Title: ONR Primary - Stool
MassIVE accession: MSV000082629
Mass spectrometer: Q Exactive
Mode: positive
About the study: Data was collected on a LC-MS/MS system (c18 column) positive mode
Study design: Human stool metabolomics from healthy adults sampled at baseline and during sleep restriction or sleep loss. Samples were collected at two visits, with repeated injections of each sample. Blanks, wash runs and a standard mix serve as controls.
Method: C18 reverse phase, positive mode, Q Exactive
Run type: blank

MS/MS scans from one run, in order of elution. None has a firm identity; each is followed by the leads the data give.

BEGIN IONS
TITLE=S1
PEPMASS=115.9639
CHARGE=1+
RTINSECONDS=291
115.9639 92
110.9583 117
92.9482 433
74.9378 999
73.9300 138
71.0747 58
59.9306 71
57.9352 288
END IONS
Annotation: Likely inorganic or metal-containing ion.

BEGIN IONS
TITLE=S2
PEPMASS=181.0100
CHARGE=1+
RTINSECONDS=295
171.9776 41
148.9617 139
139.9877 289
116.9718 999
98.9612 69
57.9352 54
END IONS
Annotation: Likely inorganic or metal-containing ion.

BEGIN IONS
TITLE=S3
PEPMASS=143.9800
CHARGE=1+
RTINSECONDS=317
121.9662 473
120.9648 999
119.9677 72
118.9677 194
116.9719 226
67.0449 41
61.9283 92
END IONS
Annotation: Likely inorganic or metal-containing ion.

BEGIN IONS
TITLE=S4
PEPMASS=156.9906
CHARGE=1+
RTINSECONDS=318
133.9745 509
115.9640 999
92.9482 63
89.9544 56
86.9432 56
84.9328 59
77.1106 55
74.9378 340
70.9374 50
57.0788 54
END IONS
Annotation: Likely inorganic or metal-containing ion.

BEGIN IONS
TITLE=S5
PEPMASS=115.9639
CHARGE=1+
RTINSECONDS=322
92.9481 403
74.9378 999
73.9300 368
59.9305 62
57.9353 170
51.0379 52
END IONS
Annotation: Likely inorganic or metal-containing ion.

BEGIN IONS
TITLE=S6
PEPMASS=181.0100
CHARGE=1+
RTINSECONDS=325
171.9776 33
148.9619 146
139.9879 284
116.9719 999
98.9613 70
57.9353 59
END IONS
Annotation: Likely inorganic or metal-containing ion.

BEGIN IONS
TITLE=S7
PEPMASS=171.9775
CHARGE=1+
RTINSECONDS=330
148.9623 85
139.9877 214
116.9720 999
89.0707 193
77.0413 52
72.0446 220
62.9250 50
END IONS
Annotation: Unknown.

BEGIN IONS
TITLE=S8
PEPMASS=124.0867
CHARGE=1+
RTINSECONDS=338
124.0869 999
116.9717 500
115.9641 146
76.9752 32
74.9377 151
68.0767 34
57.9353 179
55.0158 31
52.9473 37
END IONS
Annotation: Likely inorganic or metal-containing ion.

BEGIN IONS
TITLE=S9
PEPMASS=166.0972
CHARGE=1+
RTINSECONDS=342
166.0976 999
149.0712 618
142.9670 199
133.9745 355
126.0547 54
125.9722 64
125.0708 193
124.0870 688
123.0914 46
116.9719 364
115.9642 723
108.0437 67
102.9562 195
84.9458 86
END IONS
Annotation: The ion is C8H12N3O+. A better scan would help confirm this.

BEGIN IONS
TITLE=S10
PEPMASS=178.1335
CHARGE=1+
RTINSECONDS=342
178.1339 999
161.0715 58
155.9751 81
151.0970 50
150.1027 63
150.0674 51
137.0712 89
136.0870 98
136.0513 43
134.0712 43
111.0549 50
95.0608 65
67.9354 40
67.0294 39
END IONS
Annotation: Ion C10H16N3+, likely [M+H]+ of C10H15N3; structure open.

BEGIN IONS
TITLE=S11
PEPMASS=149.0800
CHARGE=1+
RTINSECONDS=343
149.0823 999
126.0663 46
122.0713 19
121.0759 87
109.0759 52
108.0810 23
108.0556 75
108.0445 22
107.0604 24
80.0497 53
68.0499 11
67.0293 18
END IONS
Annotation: Not annotated.

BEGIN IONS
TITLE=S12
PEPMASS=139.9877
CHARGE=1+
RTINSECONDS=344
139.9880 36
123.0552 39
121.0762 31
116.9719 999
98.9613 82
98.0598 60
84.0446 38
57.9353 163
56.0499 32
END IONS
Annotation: Likely nickel adduct ion: NiC4H6N2+.

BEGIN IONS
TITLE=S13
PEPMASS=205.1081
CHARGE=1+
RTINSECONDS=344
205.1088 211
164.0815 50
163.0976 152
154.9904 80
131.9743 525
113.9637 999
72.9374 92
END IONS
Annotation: Mass differences fit C2H2O to 163.0976.

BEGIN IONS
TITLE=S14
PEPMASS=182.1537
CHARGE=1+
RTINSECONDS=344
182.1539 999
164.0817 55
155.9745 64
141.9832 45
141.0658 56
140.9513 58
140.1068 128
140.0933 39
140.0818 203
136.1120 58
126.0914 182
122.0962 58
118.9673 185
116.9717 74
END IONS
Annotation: Best ion formula, uncertain: C11H20NO+. A better scan would help confirm this.

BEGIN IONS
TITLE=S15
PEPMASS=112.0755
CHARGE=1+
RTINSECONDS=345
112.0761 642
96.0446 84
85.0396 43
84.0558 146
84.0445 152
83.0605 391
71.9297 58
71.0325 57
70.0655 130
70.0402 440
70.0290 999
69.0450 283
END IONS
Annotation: Ion C6H10NO+, likely [M+H]+ of C6H9NO; structure open.
Annotated peaks: 70.0290: C3H4NO+ loss of C3H6 | 70.0655: C4H8N+ loss of C2H2O | 84.0445: C4H6NO+ loss of C2H4 | 96.0446: C5H6NO+ loss of CH4 | 112.0761: C6H10NO+ (precursor)

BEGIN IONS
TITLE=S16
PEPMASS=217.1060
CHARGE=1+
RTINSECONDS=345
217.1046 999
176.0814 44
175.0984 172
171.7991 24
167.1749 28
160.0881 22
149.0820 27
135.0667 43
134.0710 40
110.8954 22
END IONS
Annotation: Unknown.

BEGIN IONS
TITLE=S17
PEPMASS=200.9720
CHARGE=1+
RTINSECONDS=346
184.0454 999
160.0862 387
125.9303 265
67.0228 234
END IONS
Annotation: Likely inorganic or metal-containing ion. A better scan would help confirm this.

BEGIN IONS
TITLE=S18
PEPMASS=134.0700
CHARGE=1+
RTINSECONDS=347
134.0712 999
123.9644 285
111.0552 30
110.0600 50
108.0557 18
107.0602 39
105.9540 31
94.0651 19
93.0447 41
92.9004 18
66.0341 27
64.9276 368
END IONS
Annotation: Ion C7H8N3+, likely [M+H]+ of C7H7N3; structure open.

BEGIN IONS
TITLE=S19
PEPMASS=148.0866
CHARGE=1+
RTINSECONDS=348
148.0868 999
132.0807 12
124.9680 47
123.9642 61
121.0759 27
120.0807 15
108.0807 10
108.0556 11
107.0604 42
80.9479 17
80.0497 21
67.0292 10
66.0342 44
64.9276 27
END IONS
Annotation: The ion is C8H10N3+.

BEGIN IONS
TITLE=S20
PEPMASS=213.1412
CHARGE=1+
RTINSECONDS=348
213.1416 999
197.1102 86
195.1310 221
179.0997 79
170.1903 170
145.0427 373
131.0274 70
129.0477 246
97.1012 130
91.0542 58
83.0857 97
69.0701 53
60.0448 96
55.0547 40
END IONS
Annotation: Mass differences fit H2O to 195.1310.

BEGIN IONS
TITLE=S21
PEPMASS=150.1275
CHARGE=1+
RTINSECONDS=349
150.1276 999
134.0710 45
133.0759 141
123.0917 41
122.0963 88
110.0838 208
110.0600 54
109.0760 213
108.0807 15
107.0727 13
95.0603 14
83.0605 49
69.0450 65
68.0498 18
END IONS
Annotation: The ion is C10H16N+.

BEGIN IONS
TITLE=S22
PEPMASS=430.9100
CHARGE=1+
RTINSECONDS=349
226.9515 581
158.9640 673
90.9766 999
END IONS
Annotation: Likely inorganic or metal-containing ion.

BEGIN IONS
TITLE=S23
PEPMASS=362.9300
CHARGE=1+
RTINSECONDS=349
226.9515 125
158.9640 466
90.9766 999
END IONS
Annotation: Likely salt cluster ion: C2H9O10SNa6+.

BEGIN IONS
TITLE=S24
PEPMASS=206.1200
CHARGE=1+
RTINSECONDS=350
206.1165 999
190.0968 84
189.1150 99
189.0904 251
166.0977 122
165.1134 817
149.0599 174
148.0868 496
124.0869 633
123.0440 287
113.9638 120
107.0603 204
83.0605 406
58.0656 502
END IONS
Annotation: No annotation.

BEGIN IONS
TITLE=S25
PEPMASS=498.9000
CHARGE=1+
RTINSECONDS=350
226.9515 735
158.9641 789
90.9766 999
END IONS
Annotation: Likely salt cluster ion: C7H3O10F6Na6+.

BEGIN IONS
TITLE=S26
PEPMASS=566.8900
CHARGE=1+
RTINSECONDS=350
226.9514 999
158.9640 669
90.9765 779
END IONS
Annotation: Likely inorganic or metal-containing ion.

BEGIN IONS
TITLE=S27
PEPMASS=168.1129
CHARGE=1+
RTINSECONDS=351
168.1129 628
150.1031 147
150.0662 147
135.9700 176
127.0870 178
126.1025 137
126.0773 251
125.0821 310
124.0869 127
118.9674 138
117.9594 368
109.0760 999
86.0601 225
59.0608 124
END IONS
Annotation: Ion C8H14N3O+, likely [M+H]+ of C8H13N3O; structure open.
Annotated peaks: 59.0608: C2H7N2+ | 86.0601: C4H8NO+ loss of C4H6N2 | 109.0760: C6H9N2+ loss of C2H5NO | 124.0869: C6H10N3+ loss of C2H4O | 126.1025: C6H12N3+ loss of C2H2O | 127.0870: C6H11N2O+ loss of C2H3N | 150.1031: C8H12N3+ loss of H2O | 168.1129: C8H14N3O+ (precursor)

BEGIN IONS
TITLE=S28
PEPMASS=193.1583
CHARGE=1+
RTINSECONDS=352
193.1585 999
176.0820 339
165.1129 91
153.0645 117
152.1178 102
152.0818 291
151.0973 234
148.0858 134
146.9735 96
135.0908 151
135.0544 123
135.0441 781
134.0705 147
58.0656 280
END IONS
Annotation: Best ion formula, uncertain: C13H21O+. Another ion of the same compound would help confirm this. Much of the strong signal is not assigned to this ion.

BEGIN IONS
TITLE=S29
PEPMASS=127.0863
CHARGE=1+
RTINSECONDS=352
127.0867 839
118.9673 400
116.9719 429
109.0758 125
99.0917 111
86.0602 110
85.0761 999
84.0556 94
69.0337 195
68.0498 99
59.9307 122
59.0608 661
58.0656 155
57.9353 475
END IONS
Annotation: Ion C6H11N2O+, likely [M+H]+ of C6H10N2O; structure open.
Annotated peaks: 58.0656: C3H8N+ loss of C3H3NO | 59.0608: C2H7N2+ loss of C4H4O | 68.0498: C4H6N+ loss of C2H5NO | 69.0337: C4H5O+ loss of C2H6N2 | 85.0761: C4H9N2+ loss of C2H2O | 86.0602: C4H8NO+ loss of C2H3N | 99.0917: C5H11N2+ loss of CO | 109.0758: C6H9N2+ loss of H2O | 127.0867: C6H11N2O+ (precursor)
Possible structures for C6H10N2O [M+H]+ (probability): 2,4-dimethyl-4,5-dihydro-1H-pyrimidin-6-one, CC1=NC(C)CC(=O)N1 (13%) | 2-methyl-1,4,5,6-tetrahydro-1,3-diazepin-7-one, CC1=NCCCC(=O)N1 (6%) | something else (81%)
